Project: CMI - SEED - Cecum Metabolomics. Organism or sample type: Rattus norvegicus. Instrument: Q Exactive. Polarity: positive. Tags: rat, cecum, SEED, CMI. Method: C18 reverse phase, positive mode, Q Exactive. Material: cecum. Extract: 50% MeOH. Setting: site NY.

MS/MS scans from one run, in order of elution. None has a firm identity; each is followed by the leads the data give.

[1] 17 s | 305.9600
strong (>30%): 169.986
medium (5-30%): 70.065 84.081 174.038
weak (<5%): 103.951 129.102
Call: Small ions: 84.081 C5H10N+, 70.065 C4H8N+.

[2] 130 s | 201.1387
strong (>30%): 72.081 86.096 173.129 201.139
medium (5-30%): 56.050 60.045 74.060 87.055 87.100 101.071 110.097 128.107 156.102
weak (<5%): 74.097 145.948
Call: Ion formula C13H17N2+; adduct and structure open. This scan alone may not settle the call.

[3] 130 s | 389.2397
strong (>30%): 84.081 [C5H10N+] 86.096 [C5H12N+]
medium (5-30%): 70.065 [C4H8N+] 72.081 [C4H10N+] 84.089 126.844 129.102 [C6H13N2O+] 133.095 159.077 [C6H11N2O3+] 236.294
Call: Likely formula C17H32N4O6 ([M+H]+, ion C17H33N4O6+).

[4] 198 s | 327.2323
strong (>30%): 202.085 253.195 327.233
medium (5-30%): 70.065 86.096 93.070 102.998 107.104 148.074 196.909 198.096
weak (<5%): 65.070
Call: Small ions: 93.070 C7H9+, 86.096 C5H12N+, 70.065 C4H8N+.

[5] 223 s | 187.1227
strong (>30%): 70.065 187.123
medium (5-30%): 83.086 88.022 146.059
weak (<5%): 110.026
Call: Small ions: 70.065 C4H8N+.

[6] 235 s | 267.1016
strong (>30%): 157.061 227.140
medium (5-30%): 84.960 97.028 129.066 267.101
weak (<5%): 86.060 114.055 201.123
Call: Small ions: 129.066 C5H9N2O2+, 97.028 C5H5O2+.

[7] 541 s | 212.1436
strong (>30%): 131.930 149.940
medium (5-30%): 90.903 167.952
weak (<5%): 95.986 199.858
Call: Reads as inorganic or metal-containing ion.
